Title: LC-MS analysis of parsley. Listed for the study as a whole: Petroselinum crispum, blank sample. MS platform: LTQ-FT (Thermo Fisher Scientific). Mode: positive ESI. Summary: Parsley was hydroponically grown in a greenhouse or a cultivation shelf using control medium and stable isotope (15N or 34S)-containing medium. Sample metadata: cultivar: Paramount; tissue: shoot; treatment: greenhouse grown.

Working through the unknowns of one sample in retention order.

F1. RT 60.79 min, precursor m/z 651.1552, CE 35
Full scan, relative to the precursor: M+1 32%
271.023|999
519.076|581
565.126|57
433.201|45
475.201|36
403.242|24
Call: Ranked ion formulas (unconfirmed): C21H37N2O17P2+ (score 0.24, explains 96%).

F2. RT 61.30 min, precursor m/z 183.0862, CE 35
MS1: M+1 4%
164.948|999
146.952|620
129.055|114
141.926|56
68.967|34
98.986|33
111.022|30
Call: Mass differences fit 3 H2O to 129.055.

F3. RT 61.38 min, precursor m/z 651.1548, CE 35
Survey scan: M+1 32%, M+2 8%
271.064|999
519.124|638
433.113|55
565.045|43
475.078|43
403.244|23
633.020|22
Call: Ranked ion formulas (unconfirmed): C21H37N2O17P2+ (score 0.09, explains 95%).

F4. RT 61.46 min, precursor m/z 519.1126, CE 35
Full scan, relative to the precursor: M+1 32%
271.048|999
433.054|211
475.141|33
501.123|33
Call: Best ion formula, uncertain: C24H23O13+. A better scan would help confirm this. Some main peaks are unassigned, so the spectrum may be mixed.

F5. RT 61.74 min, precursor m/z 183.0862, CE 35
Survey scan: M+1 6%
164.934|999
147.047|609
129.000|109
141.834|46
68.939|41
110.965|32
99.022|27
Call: Best ion formula, uncertain: C6H15O6+. Some main peaks are unassigned, so the spectrum may be mixed.

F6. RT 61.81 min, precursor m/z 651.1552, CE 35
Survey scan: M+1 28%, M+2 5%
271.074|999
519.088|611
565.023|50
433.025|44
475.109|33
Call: Ranked ion formulas (unconfirmed): C21H37N2O17P2+ (score 0.28, explains 88%).

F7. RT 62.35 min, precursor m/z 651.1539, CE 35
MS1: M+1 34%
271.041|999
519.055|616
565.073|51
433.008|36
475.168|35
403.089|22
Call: Composition C29H31O17+; not identified further. A better scan would help confirm this.

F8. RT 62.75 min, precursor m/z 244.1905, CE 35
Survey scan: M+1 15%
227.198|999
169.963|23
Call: Best ion formula, uncertain: C13H26NO3+. Some main peaks are unassigned, so the spectrum may be mixed.

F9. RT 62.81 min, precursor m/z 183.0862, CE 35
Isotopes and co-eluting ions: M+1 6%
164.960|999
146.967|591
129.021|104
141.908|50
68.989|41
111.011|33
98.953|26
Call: Best ion formula, uncertain: C6H15O6+. Some main peaks are unassigned, so the spectrum may be mixed.

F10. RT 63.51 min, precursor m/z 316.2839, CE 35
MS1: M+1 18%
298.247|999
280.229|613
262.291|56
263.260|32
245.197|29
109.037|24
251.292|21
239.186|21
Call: Best ion formula, uncertain: C18H38NO3+. Some main peaks are unassigned, so the spectrum may be mixed.

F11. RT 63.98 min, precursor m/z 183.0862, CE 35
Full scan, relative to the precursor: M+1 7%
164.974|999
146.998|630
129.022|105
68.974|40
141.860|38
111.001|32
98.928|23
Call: Best ion formula, uncertain: C6H15O6+. Some main peaks are unassigned, so the spectrum may be mixed.

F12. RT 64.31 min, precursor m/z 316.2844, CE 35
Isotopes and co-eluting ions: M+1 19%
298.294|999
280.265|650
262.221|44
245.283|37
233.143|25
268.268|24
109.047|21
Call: Best ion formula, uncertain: C18H38NO3+. Some main peaks are unassigned, so the spectrum may be mixed.

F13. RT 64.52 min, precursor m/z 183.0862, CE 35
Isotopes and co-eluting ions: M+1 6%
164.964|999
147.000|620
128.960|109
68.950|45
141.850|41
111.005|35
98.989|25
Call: Best ion formula, uncertain: C6H15O6+. Some main peaks are unassigned, so the spectrum may be mixed.

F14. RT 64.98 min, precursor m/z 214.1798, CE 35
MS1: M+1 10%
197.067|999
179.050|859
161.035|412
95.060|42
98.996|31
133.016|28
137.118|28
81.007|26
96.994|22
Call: Best ion formula, uncertain: C12H24NO2+. A better scan would help confirm this. Some main peaks are unassigned, so the spectrum may be mixed.

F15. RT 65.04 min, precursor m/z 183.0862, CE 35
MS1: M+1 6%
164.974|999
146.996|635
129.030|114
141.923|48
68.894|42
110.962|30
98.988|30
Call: Best ion formula, uncertain: C6H15O6+. Some main peaks are unassigned, so the spectrum may be mixed.

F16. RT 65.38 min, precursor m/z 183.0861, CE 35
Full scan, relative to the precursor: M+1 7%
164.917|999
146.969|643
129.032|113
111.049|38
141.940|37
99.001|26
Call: Best ion formula, uncertain: C6H15O6+. A better scan would help confirm this. Some main peaks are unassigned, so the spectrum may be mixed.

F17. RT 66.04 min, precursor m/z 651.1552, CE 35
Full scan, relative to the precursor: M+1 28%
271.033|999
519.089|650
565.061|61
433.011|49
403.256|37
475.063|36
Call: Ranked ion formulas (unconfirmed): C21H37N2O17P2+ (score 0.14, explains 96%).

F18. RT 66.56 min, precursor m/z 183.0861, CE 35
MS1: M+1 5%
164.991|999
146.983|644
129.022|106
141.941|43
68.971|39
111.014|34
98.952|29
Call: Best ion formula, uncertain: C6H15O6+. Some main peaks are unassigned, so the spectrum may be mixed.

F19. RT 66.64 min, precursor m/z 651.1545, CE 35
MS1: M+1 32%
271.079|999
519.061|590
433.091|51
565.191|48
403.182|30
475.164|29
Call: Ranked ion formulas (unconfirmed): C37H26F3N2O4S+ (score 0.26, explains 95%); C40H25F2N2O3S+ (score 0.24, explains 95%).

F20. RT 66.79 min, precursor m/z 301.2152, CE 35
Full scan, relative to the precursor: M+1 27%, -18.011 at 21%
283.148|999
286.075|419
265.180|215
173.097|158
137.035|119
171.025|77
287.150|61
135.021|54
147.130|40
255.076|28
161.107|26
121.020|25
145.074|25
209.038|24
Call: Best ion formula, uncertain: C20H29O2+. A better scan would help confirm this. Some main peaks are unassigned, so the spectrum may be mixed.

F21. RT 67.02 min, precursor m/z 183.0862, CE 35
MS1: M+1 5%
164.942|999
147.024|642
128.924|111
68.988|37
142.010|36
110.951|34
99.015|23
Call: Best ion formula, uncertain: C6H15O6+. Some main peaks are unassigned, so the spectrum may be mixed.

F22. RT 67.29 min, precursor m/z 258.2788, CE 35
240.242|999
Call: Composition C16H36NO+; not identified further. A better scan would help confirm this. Some main peaks are unassigned, so the spectrum may be mixed.

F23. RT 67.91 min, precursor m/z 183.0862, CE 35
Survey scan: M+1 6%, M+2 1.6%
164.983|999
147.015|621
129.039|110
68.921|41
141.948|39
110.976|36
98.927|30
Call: Reads as inorganic or metal-containing ion. A better scan would help confirm this.

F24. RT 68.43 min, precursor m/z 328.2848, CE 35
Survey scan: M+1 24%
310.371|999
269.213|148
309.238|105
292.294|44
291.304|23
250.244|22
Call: Best ion formula, uncertain: C19H38NO3+. A better scan would help confirm this. Some main peaks are unassigned, so the spectrum may be mixed.

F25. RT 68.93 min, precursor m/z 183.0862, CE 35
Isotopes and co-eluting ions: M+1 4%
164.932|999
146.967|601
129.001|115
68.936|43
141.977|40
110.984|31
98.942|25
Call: Best ion formula, uncertain: C6H15O6+. Some main peaks are unassigned, so the spectrum may be mixed.

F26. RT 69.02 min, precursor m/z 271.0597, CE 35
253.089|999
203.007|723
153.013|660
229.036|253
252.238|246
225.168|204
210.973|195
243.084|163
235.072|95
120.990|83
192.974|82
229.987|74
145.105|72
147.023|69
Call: Best ion formula, uncertain: C15H11O5+. May be an in-source fragment. Some main peaks are unassigned, so the spectrum may be mixed.

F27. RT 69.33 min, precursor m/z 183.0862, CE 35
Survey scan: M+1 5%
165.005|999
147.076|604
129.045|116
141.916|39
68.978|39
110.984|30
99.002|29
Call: Best ion formula, uncertain: C6H15O6+. Some main peaks are unassigned, so the spectrum may be mixed.

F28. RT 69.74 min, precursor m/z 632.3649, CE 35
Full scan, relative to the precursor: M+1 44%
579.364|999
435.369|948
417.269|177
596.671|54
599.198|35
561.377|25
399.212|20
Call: Unknown.

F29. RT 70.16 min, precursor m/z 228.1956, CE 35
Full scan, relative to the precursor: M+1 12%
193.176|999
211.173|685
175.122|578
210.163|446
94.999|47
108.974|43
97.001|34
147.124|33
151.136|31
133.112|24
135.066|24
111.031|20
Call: Best ion formula, uncertain: C13H26NO2+. Some main peaks are unassigned, so the spectrum may be mixed.
